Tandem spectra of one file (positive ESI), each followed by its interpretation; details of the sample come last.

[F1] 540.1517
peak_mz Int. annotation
165.0633 68.60 C6H10N2NaO2+
182.0244 54.05
239.0421 16.86
398.0772 100.00
540.1517 98.49 C23H27N5NaO7S+ (precursor)
Annotation: Likely piperacillin, CCN1CCN(C(=O)NC(C(=O)NC2C(=O)N3C2SC(C)(C)C3C(=O)O)c2ccccc2)C(=O)C1=O or a close isomer (C23H27N5O7S, [M+Na]+). tR 6.0 min.
Candidates for C23H27N5O7S [M+Na]+, with the chance of each: piperacillin, CCN1CCN(C(=O)NC(C(=O)NC2C(=O)N3C2SC(C)(C)C3C(=O)O)c2ccccc2)C(=O)C1=O, p=0.88; not listed, p=0.12

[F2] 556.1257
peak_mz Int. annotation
181.0374 16.10 C6H10KN2O2+
414.0510 65.19
556.1251 100.00 C23H27KN5O7S+ (precursor)
Annotation: Likely piperacillin, CCN1CCN(C(=O)NC(C(=O)NC2C(=O)N3C2SC(C)(C)C3C(=O)O)c2ccccc2)C(=O)C1=O or a close isomer (C23H27N5O7S, [M+K]+). Another ion of the same compound would help confirm this. tR 6.0 min.

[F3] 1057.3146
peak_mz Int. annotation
70.0658 17.46 C4H8N+
84.0811 16.44 C5H10N+
86.0970 12.90 C5H12N+
165.0632 24.46
182.0241 72.41
239.0424 19.32
398.0781 39.89
540.1517 100.00
1031.4482 17.96
1048.7734 11.43
Annotation: The ion is C46H54N10NaO14S2+. tR 6.0 min.

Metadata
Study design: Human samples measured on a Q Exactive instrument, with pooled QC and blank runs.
Sample: run type: pooled QC; method: Q Exactive
Data set: data grenoble-08-06-2020-blabla
Keywords: chu
Accession: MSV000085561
